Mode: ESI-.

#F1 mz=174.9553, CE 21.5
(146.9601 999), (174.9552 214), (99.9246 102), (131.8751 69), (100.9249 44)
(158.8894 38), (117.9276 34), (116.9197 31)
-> Likely inorganic or metal-containing ion. Confidence 0.80. Retention 602 s.

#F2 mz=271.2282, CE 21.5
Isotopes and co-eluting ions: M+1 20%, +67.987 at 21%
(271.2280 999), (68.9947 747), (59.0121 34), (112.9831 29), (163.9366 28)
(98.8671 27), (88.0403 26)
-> Tentative composition C16H31O3-. A better scan would help confirm this. Retention 606 s.

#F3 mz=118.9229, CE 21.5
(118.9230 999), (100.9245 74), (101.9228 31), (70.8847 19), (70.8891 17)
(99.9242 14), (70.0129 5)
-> Likely inorganic or metal-containing ion. Confidence 0.80. The spectrum may be mixed. Retention 602 s.

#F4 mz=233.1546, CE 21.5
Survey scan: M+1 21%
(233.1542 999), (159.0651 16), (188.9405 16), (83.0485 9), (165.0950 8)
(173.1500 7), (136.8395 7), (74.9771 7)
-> Tentative composition C15H21O2-. Another ion of the same compound would help confirm this. Retention 604 s.

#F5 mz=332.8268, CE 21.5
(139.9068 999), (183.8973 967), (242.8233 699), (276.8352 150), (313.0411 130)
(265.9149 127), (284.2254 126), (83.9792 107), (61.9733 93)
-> Likely inorganic or metal-containing ion. Confidence 0.80. Retention 603 s.

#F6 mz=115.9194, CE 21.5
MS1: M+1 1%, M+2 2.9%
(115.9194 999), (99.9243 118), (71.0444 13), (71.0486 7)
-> Likely inorganic or metal-containing ion. A better scan would help confirm this. Confidence 0.78. Retention 600 s.

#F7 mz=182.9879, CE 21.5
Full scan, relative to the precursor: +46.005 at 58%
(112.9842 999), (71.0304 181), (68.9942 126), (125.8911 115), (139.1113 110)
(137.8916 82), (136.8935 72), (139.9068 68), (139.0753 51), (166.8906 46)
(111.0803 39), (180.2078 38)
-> Likely inorganic or metal-containing ion. Confidence 0.80. Retention 605 s.

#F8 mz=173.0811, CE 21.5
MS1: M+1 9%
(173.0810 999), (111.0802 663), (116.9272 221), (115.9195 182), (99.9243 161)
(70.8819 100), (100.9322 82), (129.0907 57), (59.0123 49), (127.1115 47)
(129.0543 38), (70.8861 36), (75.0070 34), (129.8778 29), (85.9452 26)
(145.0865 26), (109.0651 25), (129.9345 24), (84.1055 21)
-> Likely inorganic or metal-containing ion. A better scan would help confirm this. Confidence 0.78. Retention 607 s.

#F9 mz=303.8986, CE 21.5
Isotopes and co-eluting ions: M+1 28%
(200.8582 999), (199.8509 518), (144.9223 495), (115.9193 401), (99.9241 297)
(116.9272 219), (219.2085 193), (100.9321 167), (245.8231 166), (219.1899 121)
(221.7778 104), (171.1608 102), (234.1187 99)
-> Likely inorganic or metal-containing ion. Confidence 0.80. Retention 603 s.

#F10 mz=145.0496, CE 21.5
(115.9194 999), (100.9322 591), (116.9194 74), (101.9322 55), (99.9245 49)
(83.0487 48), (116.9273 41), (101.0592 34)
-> Likely inorganic or metal-containing ion. Confidence 0.80. The spectrum may be mixed. Retention 604 s.

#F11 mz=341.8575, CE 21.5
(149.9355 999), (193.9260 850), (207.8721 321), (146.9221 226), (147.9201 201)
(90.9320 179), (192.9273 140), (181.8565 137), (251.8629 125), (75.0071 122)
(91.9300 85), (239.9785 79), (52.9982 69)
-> Likely inorganic or metal-containing ion. Confidence 0.80. Retention 606 s.

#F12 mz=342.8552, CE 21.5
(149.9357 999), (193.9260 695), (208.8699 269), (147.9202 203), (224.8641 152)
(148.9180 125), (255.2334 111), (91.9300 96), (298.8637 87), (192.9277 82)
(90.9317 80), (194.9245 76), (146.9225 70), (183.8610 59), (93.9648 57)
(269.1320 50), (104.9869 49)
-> Likely inorganic or metal-containing ion. Confidence 0.80. Retention 606 s.

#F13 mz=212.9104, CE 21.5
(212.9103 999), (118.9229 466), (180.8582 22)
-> Likely inorganic or metal-containing ion. Confidence 0.80. Retention 602 s.

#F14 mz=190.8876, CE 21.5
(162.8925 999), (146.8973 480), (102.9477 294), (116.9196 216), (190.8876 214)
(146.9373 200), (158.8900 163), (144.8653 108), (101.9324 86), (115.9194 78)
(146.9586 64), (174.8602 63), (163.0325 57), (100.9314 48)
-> Likely inorganic or metal-containing ion. Confidence 0.80. The spectrum may be mixed. Retention 601 s.

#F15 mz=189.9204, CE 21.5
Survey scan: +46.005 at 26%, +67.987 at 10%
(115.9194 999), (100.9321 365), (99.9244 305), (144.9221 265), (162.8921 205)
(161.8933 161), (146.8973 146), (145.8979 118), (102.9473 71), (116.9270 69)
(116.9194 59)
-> Likely inorganic or metal-containing ion. Confidence 0.80. Retention 604 s.

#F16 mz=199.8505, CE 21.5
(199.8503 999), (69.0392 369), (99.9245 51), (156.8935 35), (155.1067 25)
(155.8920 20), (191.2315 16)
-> Likely inorganic or metal-containing ion. A better scan would help confirm this. Confidence 0.78. Retention 604 s.

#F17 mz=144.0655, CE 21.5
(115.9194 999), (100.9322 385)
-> Likely inorganic or metal-containing ion. Confidence 0.80. Retention 601 s.

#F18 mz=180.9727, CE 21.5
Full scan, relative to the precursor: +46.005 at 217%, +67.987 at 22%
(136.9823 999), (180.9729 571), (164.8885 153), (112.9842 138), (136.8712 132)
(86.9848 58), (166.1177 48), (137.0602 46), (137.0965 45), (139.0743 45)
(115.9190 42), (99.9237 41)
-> Likely inorganic or metal-containing ion. Confidence 0.80. Retention 601 s.

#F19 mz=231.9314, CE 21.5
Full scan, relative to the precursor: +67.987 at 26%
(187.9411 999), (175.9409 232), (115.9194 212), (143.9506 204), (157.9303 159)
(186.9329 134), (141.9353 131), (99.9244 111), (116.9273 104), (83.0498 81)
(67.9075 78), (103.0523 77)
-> Likely inorganic or metal-containing ion. Confidence 0.80. Retention 603 s.

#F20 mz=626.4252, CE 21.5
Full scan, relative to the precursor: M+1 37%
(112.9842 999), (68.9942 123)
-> Tentative composition C32H61NNaO9-. Another ion of the same compound would help confirm this. Retention 605 s.

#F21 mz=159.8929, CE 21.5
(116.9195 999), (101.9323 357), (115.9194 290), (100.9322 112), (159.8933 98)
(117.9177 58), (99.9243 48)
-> Likely inorganic or metal-containing ion. Confidence 0.80. The spectrum may be mixed. Retention 605 s.

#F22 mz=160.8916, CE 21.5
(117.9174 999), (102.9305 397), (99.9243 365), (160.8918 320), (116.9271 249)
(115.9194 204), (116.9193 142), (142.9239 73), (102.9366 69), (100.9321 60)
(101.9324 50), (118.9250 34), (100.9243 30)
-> Likely inorganic or metal-containing ion. Confidence 0.80. The spectrum may be mixed. Retention 600 s.

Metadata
Sample origin: Solanum lycopersicum
Mass spectrometer: Thermo Q Exactive Plus Orbitrap
Treatment: hypoxia (48 h waterlogging)
Method: C30 reversed phase, negative mode
Strain: Moneymaker
Material: roots
Extract: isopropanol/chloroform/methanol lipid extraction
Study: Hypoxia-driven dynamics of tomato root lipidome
